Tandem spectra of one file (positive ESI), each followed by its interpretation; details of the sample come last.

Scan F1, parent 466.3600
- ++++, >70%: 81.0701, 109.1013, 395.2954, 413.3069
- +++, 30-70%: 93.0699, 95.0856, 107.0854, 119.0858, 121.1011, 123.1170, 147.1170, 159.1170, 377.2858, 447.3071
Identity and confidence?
Low-mass fragments fit 159.1170 C12H15+, 147.1170 C11H15+, 123.1170 C9H15+, 121.1011 C9H13+, 119.0858 C9H11+, 109.1013 C8H13+, 107.0854 C8H11+, 95.0856 C7H11+, 93.0699 C7H9+, 81.0701 C6H9+. No confident formula. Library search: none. Retention time: 4.1 min.

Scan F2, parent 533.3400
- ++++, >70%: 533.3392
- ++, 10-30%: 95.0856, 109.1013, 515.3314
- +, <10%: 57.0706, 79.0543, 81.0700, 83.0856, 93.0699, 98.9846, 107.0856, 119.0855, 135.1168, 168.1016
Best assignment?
Losses from the precursor: H2O to 515.3314. Low-mass fragments fit 135.1168 C10H15+, 119.0855 C9H11+, 109.1013 C8H13+, 107.0856 C8H11+, 95.0856 C7H11+, 93.0699 C7H9+, 83.0856 C6H11+, 81.0700 C6H9+, 79.0543 C6H7+, 57.0706 C4H9+. Tentative formulas, best first: C26H49N2O9+ (92% of fragment height). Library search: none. Retention time: 4.1 min.

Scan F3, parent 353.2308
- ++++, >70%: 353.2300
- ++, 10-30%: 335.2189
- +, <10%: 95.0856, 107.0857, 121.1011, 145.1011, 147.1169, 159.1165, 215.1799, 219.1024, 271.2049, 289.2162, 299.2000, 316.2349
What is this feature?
Best ion formula, uncertain: C20H33O5+. This scan alone may not settle the call. Retention time: 4.2 min.
Peak formulas, by exact mass: m/z 95.0856 C7H11+; m/z 107.0857 C8H11+; m/z 121.1011 C9H13+; m/z 145.1011 C11H13+; m/z 147.1169 C11H15+; m/z 159.1165 C12H15+; m/z 215.1799 C16H23+; m/z 271.2049 C19H27O+ loss of CH6O4; m/z 289.2162 C19H29O2+ loss of CH2O2 + H2O; m/z 299.2000 C20H27O2+ loss of 3 H2O; m/z 353.2300 precursor

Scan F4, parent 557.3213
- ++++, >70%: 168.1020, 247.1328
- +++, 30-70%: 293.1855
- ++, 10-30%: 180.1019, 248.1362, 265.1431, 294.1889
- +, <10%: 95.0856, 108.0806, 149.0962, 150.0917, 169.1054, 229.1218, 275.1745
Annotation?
Low-mass fragments fit 150.0917 C9H12NO+, 108.0806 C7H10N+. Tentative formulas, best first: C31H45N2O7+ (91% of fragment height). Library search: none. Retention time: 4.2 min.

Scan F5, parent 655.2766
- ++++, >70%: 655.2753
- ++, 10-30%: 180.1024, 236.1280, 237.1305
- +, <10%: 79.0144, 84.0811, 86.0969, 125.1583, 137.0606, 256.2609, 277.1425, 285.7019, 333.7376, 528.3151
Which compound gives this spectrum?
Low-mass fragments fit 137.0606 C8H9O2+, 86.0969 C5H12N+, 84.0811 C5H10N+. No confident formula. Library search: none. Retention time: 4.2 min.

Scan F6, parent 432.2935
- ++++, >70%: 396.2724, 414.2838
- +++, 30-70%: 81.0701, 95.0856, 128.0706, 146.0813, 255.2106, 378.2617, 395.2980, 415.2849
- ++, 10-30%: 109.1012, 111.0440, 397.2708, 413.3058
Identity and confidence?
Losses from the precursor: H2O to 414.2838, 2 H2O to 396.2724, 3 H2O to 378.2617. Tentative formulas, best first: C22H42NO7+ (81% of fragment height). The first would be C22H41NO7 as [M+H]+. If C22H42NO7+: main product ions: 414.2838 C22H40NO6+, 396.2724 C22H38NO5+, 255.2106 C19H27+, 146.0813 C6H12NO3+, 128.0706 C6H10NO2+, 111.0440 C6H7O2+, 109.1012 C8H13+, 95.0856 C7H11+, 81.0701 C6H9+. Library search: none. Retention time: 4.2 min.

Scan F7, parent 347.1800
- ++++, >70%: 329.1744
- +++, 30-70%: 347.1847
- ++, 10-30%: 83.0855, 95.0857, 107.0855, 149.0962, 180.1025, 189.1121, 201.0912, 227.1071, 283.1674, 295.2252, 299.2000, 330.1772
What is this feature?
Low-mass fragments fit 107.0855 C8H11+, 95.0857 C7H11+, 83.0855 C6H11+. No confident formula. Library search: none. Retention time: 4.2 min.

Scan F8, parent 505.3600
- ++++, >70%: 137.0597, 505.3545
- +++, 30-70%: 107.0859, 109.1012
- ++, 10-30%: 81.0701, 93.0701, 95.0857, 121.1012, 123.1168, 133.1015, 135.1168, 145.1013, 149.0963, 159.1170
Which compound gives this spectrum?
Low-mass fragments fit 159.1170 C12H15+, 145.1013 C11H13+, 135.1168 C10H15+, 133.1015 C10H13+, 123.1168 C9H15+, 121.1012 C9H13+, 109.1012 C8H13+, 107.0859 C8H11+, 95.0857 C7H11+, 93.0701 C7H9+, 81.0701 C6H9+. Tentative formulas, best first: C24H49N4O7+ (100% of fragment height). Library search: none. Retention time: 4.2 min.

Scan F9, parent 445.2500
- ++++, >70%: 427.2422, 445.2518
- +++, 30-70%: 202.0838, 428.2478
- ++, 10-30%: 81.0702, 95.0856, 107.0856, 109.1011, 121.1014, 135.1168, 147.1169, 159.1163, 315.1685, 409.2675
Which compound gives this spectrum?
Low-mass fragments fit 159.1163 C12H15+, 147.1169 C11H15+, 135.1168 C10H15+, 121.1014 C9H13+, 109.1011 C8H13+, 107.0856 C8H11+, 95.0856 C7H11+, 81.0702 C6H9+. No confident formula. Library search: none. Retention time: 4.2 min.

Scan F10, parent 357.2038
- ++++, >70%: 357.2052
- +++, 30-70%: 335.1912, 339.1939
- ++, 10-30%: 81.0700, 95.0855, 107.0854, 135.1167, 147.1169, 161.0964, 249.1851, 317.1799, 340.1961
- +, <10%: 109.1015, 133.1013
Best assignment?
C20H30NaO4+; most likely C20H30O4 as [M+Na]+. No structure assigned. Retention time: 4.2 min.
Peak formulas, by exact mass: m/z 81.0700 C6H9+; m/z 95.0855 C7H11+; m/z 107.0854 C8H11+; m/z 109.1015 C8H13+; m/z 133.1013 C10H13+; m/z 135.1167 C10H15+; m/z 147.1169 C11H15+; m/z 161.0964 C11H13O+; m/z 249.1851 C16H25O2+; m/z 339.1939 C20H28NaO3+ loss of H2O; m/z 357.2052 precursor

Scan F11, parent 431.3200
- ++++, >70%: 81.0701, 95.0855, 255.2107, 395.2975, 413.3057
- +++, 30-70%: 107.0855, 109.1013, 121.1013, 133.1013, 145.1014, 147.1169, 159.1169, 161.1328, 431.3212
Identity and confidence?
Losses from the precursor: 2 H2O to 395.2975. Low-mass fragments fit 161.1328 C12H17+, 159.1169 C12H15+, 147.1169 C11H15+, 145.1014 C11H13+, 133.1013 C10H13+, 121.1013 C9H13+, 109.1013 C8H13+, 107.0855 C8H11+, 95.0855 C7H11+, 81.0701 C6H9+. No confident formula. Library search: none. Retention time: 4.2 min.

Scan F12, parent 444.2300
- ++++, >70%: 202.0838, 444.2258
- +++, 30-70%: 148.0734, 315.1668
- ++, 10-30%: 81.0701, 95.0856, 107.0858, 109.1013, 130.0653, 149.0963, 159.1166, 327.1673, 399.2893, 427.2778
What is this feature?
Low-mass fragments fit 159.1166 C12H15+, 130.0653 C9H8N+, 109.1013 C8H13+, 107.0858 C8H11+, 95.0856 C7H11+, 81.0701 C6H9+. No confident formula. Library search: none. Retention time: 4.2 min.

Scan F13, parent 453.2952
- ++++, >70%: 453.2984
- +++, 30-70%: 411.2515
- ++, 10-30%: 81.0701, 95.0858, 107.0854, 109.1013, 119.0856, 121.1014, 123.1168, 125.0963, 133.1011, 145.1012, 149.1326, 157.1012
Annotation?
Best ion formula, uncertain: C27H42NaO4+. Another ion of the same compound would help confirm this. Retention time: 4.2 min.
Peak formulas, by exact mass: m/z 81.0701 C6H9+; m/z 95.0858 C7H11+; m/z 107.0854 C8H11+; m/z 109.1013 C8H13+; m/z 119.0856 C9H11+; m/z 121.1014 C9H13+; m/z 123.1168 C9H15+; m/z 125.0963 C8H13O+; m/z 133.1011 C10H13+; m/z 145.1012 C11H13+; m/z 149.1326 C11H17+; m/z 157.1012 C12H13+; m/z 411.2515 C24H36NaO4+ loss of C3H6; m/z 453.2984 precursor

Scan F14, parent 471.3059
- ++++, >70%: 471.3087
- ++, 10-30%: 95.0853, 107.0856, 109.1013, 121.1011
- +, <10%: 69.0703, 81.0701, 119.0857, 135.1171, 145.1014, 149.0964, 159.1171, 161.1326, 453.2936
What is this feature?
C27H44NaO5+; most likely C27H44O5 as [M+Na]+. No structure assigned. This scan alone may not settle the call. Retention time: 4.2 min.
Peak formulas, by exact mass: m/z 69.0703 C5H9+; m/z 81.0701 C6H9+; m/z 95.0853 C7H11+; m/z 107.0856 C8H11+; m/z 109.1013 C8H13+; m/z 119.0857 C9H11+; m/z 121.1011 C9H13+; m/z 135.1171 C10H15+; m/z 145.1014 C11H13+; m/z 149.0964 C10H13O+; m/z 159.1171 C12H15+; m/z 161.1326 C12H17+; m/z 471.3087 precursor

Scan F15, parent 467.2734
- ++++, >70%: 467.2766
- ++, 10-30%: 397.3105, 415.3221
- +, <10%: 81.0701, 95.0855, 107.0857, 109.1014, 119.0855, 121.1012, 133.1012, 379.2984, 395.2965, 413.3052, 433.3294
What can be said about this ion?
Best ion formula, uncertain: C27H40NaO5+. Another ion of the same compound would help confirm this. Retention time: 4.3 min.
Peak formulas, by exact mass: m/z 81.0701 C6H9+; m/z 95.0855 C7H11+; m/z 107.0857 C8H11+; m/z 109.1014 C8H13+; m/z 119.0855 C9H11+; m/z 121.1012 C9H13+; m/z 133.1012 C10H13+; m/z 467.2766 precursor

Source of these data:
Organism: Rattus norvegicus
MS platform: Q Exactive
Run details: material: feces
Project: ONR RatStudy
Accession: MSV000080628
